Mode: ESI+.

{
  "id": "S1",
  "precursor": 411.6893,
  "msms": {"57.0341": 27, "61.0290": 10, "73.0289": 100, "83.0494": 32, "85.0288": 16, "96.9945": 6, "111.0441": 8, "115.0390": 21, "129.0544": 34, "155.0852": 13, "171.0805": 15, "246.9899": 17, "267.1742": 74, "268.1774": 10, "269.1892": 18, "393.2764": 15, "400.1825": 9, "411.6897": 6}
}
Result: By mass alone: 155.0852 C12H11+, 129.0544 C6H9O3+, 115.0390 C5H7O3+, 111.0441 C6H7O2+, 85.0288 C4H5O2+, 83.0494 C5H7O+, 73.0289 C3H5O2+. Elutes at 15.1 min.

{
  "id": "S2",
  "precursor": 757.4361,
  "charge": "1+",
  "msms": {"85.0287": 4, "115.0753": 4, "127.1118": 3, "251.1780": 3, "269.1894": [11, "C19H25O+"], "281.2260": [4, "C21H29+"], "287.1996": [12, "C19H27O2+"], "299.2364": [6, "C21H31O+"], "305.2102": 4, "317.2470": 4, "395.2942": [14, "C27H39O2+"], "413.3042": [38, "C27H41O3+"], "431.3146": [100, "C27H43O4+"], "449.3250": [23, "C27H45O5+"]}
}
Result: C39H65O14+; most likely C39H64O14 as [M+H]+. No structure assigned. Class: Steroids and steroid derivatives. Elutes at 13.1 min.

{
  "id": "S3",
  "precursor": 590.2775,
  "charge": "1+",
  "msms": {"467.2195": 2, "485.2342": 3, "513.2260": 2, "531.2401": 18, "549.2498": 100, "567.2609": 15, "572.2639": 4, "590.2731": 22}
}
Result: Formula candidates: C31H44NO8S+, score 0.36. Elutes at 16.2 min.

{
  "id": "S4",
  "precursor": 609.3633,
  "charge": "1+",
  "msms": {"68.0550": 4, "68.0587": 4, "83.0495": 4, "85.0287": [6, "C4H5O2+"], "97.0018": 2, "111.0440": [5, "C6H7O2+"], "127.0388": 2, "161.1318": 4, "271.2051": [65, "C19H27O+"], "287.1999": 4, "355.2634": [5, "C24H35O2+"], "369.0241": 2, "411.2888": [4, "C27H39O3+"], "427.2807": 5, "429.3003": [22, "C27H41O4+"], "445.2948": [9, "C27H41O5+"], "447.3094": [100, "C27H43O5+"]}
}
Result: C33H53O10+; most likely C33H52O10 as [M+H]+. No structure assigned. Elutes at 11.4 min.

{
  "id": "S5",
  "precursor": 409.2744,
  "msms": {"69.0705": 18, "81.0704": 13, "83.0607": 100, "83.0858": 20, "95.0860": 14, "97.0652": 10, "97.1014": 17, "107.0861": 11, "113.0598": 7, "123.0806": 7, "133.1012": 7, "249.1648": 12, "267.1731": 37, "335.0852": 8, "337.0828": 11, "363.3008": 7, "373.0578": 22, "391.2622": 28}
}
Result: By mass alone: 133.1012 C10H13+, 123.0806 C8H11O+, 113.0598 C6H9O2+, 97.1014 C7H13+, 97.0652 C6H9O+, 95.0860 C7H11+, 83.0858 C6H11+, 83.0607 C4H7N2+. Elutes at 12.5 min.

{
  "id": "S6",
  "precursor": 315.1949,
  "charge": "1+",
  "msms": {"69.0703": [4, "C5H9+"], "81.0703": [8, "C6H9+"], "95.0858": [9, "C7H11+"], "107.0858": [3, "C8H11+"], "109.1013": [9, "C8H13+"], "121.1013": [8, "C9H13+"], "123.1169": [6, "C9H15+"], "133.1016": [4, "C10H13+"], "135.1166": [6, "C10H15+"], "147.1168": [4, "C11H15+"], "149.1324": [4, "C11H17+"], "173.1323": [4, "C13H17+"], "261.2210": 4, "269.2253": 6, "279.2068": 9, "279.2329": 5, "297.2210": 28, "315.1951": [100, "precursor"]}
}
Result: Tentative composition C20H27O3+. Elutes at 12.5 min.

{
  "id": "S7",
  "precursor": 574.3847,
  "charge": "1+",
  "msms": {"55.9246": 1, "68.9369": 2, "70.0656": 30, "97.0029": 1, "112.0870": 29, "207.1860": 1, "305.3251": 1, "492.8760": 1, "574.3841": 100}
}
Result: By mass alone: 112.0870 C5H10N3+, 70.0656 C4H8N+. Formula candidates: C32H52N3O6+, score 0.44. Elutes at 11.8 min.

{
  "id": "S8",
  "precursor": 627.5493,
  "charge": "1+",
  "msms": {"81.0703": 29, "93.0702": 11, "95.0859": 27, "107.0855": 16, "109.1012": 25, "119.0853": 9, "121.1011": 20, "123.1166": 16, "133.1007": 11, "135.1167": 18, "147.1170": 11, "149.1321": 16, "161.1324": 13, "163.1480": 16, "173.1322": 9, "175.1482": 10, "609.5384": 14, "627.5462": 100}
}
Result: Losses from the precursor: H2O to 609.5384. Formula candidates: C45H71O+, score 0.84. Under C45H71O+: assigned ions: 609.5384 C45H69+, 175.1482 C13H19+, 173.1322 C13H17+, 163.1480 C12H19+, 161.1324 C12H17+, 149.1321 C11H17+, 147.1170 C11H15+, 135.1167 C10H15+, 133.1007 C10H13+, 123.1166 C9H15+, 121.1011 C9H13+, 119.0853 C9H11+, 109.1012 C8H13+, 107.0855 C8H11+, 95.0859 C7H11+, 93.0702 C7H9+, 81.0703 C6H9+. Elutes at 16.8 min.

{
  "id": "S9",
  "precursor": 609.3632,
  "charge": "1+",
  "msms": {"97.0010": 3, "113.0597": [6, "C6H9O2+"], "211.1489": 3, "229.1587": 2, "251.1788": 3, "269.1897": [13, "C19H25O+"], "281.2259": 4, "287.2003": [16, "C19H27O2+"], "299.2361": [4, "C21H31O+"], "317.2468": 4, "375.2680": 5, "386.3211": 2, "393.2782": 19, "411.2886": [35, "C27H39O3+"], "429.2992": [100, "C27H41O4+"], "447.3083": 7}
}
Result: C33H53O10+; most likely C33H52O10 as [M+H]+. No structure assigned. Elutes at 12.9 min.
Ranked candidates for C33H52O10 [M+H]+: CC1C2(CCC(CO)CO2)OC2CC3C4CC=C5CC(OC6OC(CO)C(O)C(O)C6O)CCC5(C)C4CCC3(C)C21O, p=13%; CC1C2C(CC3C4CC=C5CC(O)CCC5(C)C4C(O)CC32C)OC12CCC(C)(COC1OC(CO)C(O)C(O)C1O)O2, p=4%; something else, p=83%

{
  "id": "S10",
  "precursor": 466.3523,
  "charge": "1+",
  "msms": {"143.0466": 5, "168.8522": 5, "269.1889": 9, "287.2000": 7, "299.2341": 9, "395.2934": [14, "C27H39O2+"], "398.2923": 5, "413.3031": 31, "431.3152": [100, "C27H43O4+"], "449.3245": [10, "C27H45O5+"]}
}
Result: C27H48NO5+; most likely C27H44O5 as [M+NH4]+. No structure assigned. Class: Steroids and steroid derivatives. Elutes at 16.2 min.

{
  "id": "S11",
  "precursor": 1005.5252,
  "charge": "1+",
  "msms": {"83.0496": [6, "C5H7O+"], "111.0443": [11, "C6H7O2+"], "165.8490": 4, "269.1877": 8, "287.1992": 19, "299.2361": [12, "C21H31O+"], "305.2116": [11, "C19H29O3+"], "382.9651": 5, "395.2938": [13, "C27H39O2+"], "413.3053": [42, "C27H41O3+"], "431.3143": [100, "C27H43O4+"], "441.8224": 4, "449.3265": [52, "C27H45O5+"], "471.4846": 5, "559.3590": 7, "563.3264": [5, "C24H51O14+"], "595.3842": [13, "C33H55O9+"]}
}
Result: Tentative composition C49H81O21+. Elutes at 15.2 min.

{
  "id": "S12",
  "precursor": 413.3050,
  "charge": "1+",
  "msms": {"69.0704": [15, "C5H9+"], "81.0702": [4, "C6H9+"], "97.0649": [5, "C6H9O+"], "99.0807": [5, "C6H11O+"], "109.1015": [4, "C8H13+"], "115.0754": [9, "C6H11O2+"], "121.1012": [6, "C9H13+"], "125.0962": [4, "C8H13O+"], "159.1169": [3, "C12H15+"], "181.1221": [6, "C11H17O2+"], "231.1743": [3, "C16H23O+"], "251.1785": [13, "C19H23+"], "269.1896": [46, "C19H25O+"], "281.2257": [7, "C21H29+"], "299.2363": [9, "C21H31O+"], "377.2836": [5, "C27H37O+"], "395.2940": [29, "C27H39O2+"], "413.3045": [100, "precursor"]}
}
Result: C27H41O3+; most likely C27H40O3 as [M+H]+. No structure assigned. Elutes at 14.6 min.

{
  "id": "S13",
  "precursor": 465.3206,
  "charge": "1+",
  "msms": {"69.0704": [14, "C5H9+"], "97.0650": [6, "C6H9O+"], "115.0754": [10, "C6H11O2+"], "125.0958": [6, "C8H13O+"], "249.1628": [5, "C19H21+"], "257.1903": [6, "C18H25O+"], "267.1742": 19, "279.2114": 6, "285.1845": 55, "287.2008": [5, "C19H27O2+"], "297.2205": 7, "303.1965": 5, "315.2305": 14, "345.3263": 4, "393.2771": 14, "411.2891": [50, "C27H39O3+"], "429.2991": [100, "C27H41O4+"], "465.3228": [27, "precursor"]}
}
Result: C27H45O6+; most likely C27H44O6 as [M+H]+. No structure assigned. Class: Steroids and steroid derivatives. Elutes at 11.6 min.
Ranked candidates for C27H44O6 [M+H]+: CC(C(O)CCC(C)(O)CO)C1CCC2(O)C3=CC(=O)C4CC(O)CCC4(C)C3CCC12C (in silico), p=5%; Alliogenin, CC1CCC2(OC1)OC1CC3C4CC(O)C5(O)CC(O)C(O)CC5(C)C4CCC3(C)C1C2C, p=5%; something else, p=90%

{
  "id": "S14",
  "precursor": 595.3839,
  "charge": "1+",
  "msms": {"69.0704": [4, "C5H9+"], "71.0496": 3, "85.0286": [5, "C4H5O2+"], "97.0648": 3, "99.0805": 3, "115.0753": [7, "C6H11O2+"], "127.1114": 3, "181.1224": 3, "251.1785": 3, "269.1889": [10, "C19H25O+"], "281.2245": 6, "287.2002": [18, "C19H27O2+"], "299.2365": [7, "C21H31O+"], "317.2469": [8, "C21H33O2+"], "395.2949": 9, "413.3044": [30, "C27H41O3+"], "431.3149": [100, "C27H43O4+"], "449.3262": [13, "C27H45O5+"]}
}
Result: C33H55O9+; most likely C33H54O9 as [M+H]+. No structure assigned. Class: Steroids and steroid derivatives. Elutes at 14.9 min.

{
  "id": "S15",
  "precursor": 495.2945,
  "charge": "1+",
  "msms": {"81.0702": [5, "C6H9+"], "85.0287": [7, "C4H5O2+"], "91.0393": [5, "C3H7O3+"], "121.1015": [5, "C9H13+"], "133.1011": [5, "C10H13+"], "159.1159": [5, "C12H15+"], "333.2417": [8, "C21H33O3+"], "349.2172": 5, "367.2256": [11, "C24H31O3+"], "375.2526": [7, "C23H35O4+"], "385.2381": [7, "C24H33O4+"], "403.2469": [5, "C24H35O5+"], "417.2628": [10, "C25H37O5+"], "429.2624": [6, "C26H37O5+"], "441.2618": [18, "C27H37O5+"], "459.2729": [18, "C27H39O6+"], "477.2840": [32, "C27H41O7+"], "495.2944": [100, "precursor"]}
}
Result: Tentative composition C27H43O8+. Elutes at 12.0 min.

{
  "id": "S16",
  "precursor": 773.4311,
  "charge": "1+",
  "msms": {"69.0703": 3, "85.0288": [5, "C4H5O2+"], "99.0806": 2, "115.0755": [8, "C6H11O2+"], "127.0387": 3, "145.0497": [4, "C6H9O4+"], "251.1782": 2, "269.1896": [9, "C19H25O+"], "281.2271": [5, "C21H29+"], "287.2000": [15, "C19H27O2+"], "299.2368": [8, "C21H31O+"], "305.2098": 4, "317.2472": [8, "C21H33O2+"], "395.2937": [11, "C27H39O2+"], "413.3041": [33, "C27H41O3+"], "431.3149": [100, "C27H43O4+"], "449.3256": [30, "C27H45O5+"], "611.3741": 2}
}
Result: C39H65O15+; most likely C39H64O15 as [M+H]+. No structure assigned. Elutes at 11.7 min.
Ranked candidates for C39H64O15 [M+H]+: CC(CCC1(O)OC2CC3C4CC(=O)C5CC(OC6OC(CO)C(O)C(O)C6O)CCC5(C)C4CCC3(C)C2C1C)COC1OC(CO)C(O)C(O)C1O, p=13%; something else, p=87%

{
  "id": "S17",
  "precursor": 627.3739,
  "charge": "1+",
  "msms": {"69.0703": [5, "C5H9+"], "115.0754": [6, "C6H11O2+"], "121.1013": 2, "257.1901": 3, "267.1743": [7, "C19H23O+"], "272.2090": 3, "285.1844": [29, "C19H25O2+"], "297.2216": [9, "C21H29O+"], "315.2318": [10, "C21H31O2+"], "393.2794": 7, "411.2886": 39, "429.2993": [100, "C27H41O4+"], "447.3076": 12, "465.3164": 3}
}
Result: C33H55O11+; most likely C33H54O11 as [M+H]+. No structure assigned. Class: Steroids and steroid derivatives. Elutes at 11.5 min.

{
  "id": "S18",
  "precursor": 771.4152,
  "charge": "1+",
  "msms": {"99.0806": 3, "115.0753": [4, "C6H11O2+"], "125.0959": 3, "127.1113": 3, "141.0181": 2, "251.1791": 3, "269.1891": [11, "C19H25O+"], "281.2257": [5, "C21H29+"], "287.1996": [17, "C19H27O2+"], "299.2362": [6, "C21H31O+"], "305.2101": [5, "C19H29O3+"], "317.2462": 4, "395.2938": [13, "C27H39O2+"], "413.3038": [48, "C27H41O3+"], "431.3149": [100, "C27H43O4+"], "449.3255": [25, "C27H45O5+"], "607.3459": [7, "C33H51O10+"], "625.3541": 4}
}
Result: C39H63O15+; most likely C39H62O15 as [M+H]+. No structure assigned. Class: Steroids and steroid derivatives. Elutes at 13.2 min.

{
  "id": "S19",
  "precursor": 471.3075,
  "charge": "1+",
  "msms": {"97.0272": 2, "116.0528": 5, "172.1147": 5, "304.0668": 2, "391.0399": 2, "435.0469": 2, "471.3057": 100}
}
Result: Ion formula C27H44NaO5+; adduct and structure open. Another ion of the same compound would help confirm this. Elutes at 16.3 min.

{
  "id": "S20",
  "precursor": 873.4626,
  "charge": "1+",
  "msms": {"96.9946": 10, "97.0290": [7, "C5H5O2+"], "147.0438": [100, "C9H7O2+"], "159.0316": 6, "165.0539": [7, "C9H9O3+"], "218.2471": 5, "259.2063": [6, "C18H27O+"], "261.0737": 8, "269.1896": [6, "C19H25O+"], "279.0858": [70, "C14H15O6+"], "287.2003": [15, "C19H27O2+"], "305.2112": [27, "C19H29O3+"], "384.1825": 5, "413.3032": 20, "431.3158": [22, "C27H43O4+"], "449.3244": [67, "C27H45O5+"], "466.9211": 6, "776.4266": 6}
}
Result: Tentative composition C47H69O15+. Elutes at 16.8 min.

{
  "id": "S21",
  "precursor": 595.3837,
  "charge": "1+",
  "msms": {"69.0702": [7, "C5H9+"], "83.0495": 3, "95.0179": 4, "115.0754": [14, "C6H11O2+"], "207.9678": 3, "253.1955": [5, "C19H25+"], "269.1895": [12, "C19H25O+"], "281.2276": 4, "287.2002": [36, "C19H27O2+"], "299.2373": [9, "C21H31O+"], "317.2458": 16, "395.2926": 5, "413.3048": [20, "C27H41O3+"], "422.3413": 4, "431.3149": [100, "C27H43O4+"], "449.3236": 12, "595.3840": [4, "precursor"]}
}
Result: C33H55O9+; most likely C33H54O9 as [M+H]+. No structure assigned. Class: Steroids and steroid derivatives. Elutes at 14.0 min.

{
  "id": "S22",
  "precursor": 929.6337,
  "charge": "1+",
  "msms": {"249.1638": 3, "267.1735": [13, "C19H23O+"], "285.1842": [37, "C19H25O2+"], "303.1951": [8, "C19H27O3+"], "411.2889": [7, "C27H39O3+"], "429.2996": [9, "C27H41O4+"], "465.3201": [100, "C27H45O6+"]}
}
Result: Tentative composition C54H89O12+. Elutes at 13.0 min.

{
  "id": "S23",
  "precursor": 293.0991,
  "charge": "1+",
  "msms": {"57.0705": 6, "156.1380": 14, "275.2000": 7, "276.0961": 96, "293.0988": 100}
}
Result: Not annotated. Elutes at 14.7 min.

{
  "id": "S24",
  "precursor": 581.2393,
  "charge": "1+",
  "msms": {"53.9877": 1, "62.0489": 1, "97.0015": 2, "177.9151": 2, "409.9359": 1, "475.2491": [2, "C31H31N4O+"], "493.2594": [4, "C31H33N4O2+"], "519.2421": 2, "535.2319": [2, "C32H31N4O4+"], "537.2495": [19, "C32H33N4O4+"], "553.2468": 2, "563.2263": 14, "563.3691": 2, "573.6215": 1, "581.2386": [100, "precursor"]}
}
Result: C33H33N4O6+; most likely C33H32N4O6 as [M+H]+. No structure assigned. Class: Tetrapyrroles and derivatives. Elutes at 16.8 min.
Ranked candidates for C33H32N4O6 [M+H]+: CCC1=C(C)c2cc3nc(cc4[nH]c(c5c6[nH]c(cc1n2)c(C)c6C(=O)OC5=O)C(CCC(=O)O)C4C)C(C)=C3C(C)=O, p=14%; something else, p=86%

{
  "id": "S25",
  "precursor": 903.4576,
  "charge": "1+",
  "msms": {"69.0705": [4, "C5H9+"], "85.0287": [4, "C4H5O2+"], "111.0439": [5, "C6H7O2+"], "115.0754": [10, "C6H11O2+"], "127.1121": 4, "269.1893": [14, "C19H25O+"], "287.1998": [14, "C19H27O2+"], "299.2365": [7, "C21H31O+"], "305.2106": [7, "C19H29O3+"], "317.2466": [5, "C21H33O2+"], "394.8017": 4, "395.2936": [14, "C27H39O2+"], "413.3046": [50, "C27H41O3+"], "431.3150": [100, "C27H43O4+"], "449.3255": [35, "C27H45O5+"], "581.9432": 4, "607.3444": 11, "625.3524": 6}
}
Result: C44H71O19+; most likely C44H70O19 as [M+H]+. No structure assigned. Class: Steroids and steroid derivatives. Elutes at 13.5 min.

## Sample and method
Organism: Solanum
MS platform: Q Exactive Plus
Preparation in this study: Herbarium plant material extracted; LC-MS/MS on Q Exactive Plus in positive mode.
Method: positive mode, Q Exactive Plus
Material: herbarium plant specimen
Study: RFA Herbarium Solanum samples 2018
Keywords: Solanum, Herbarium
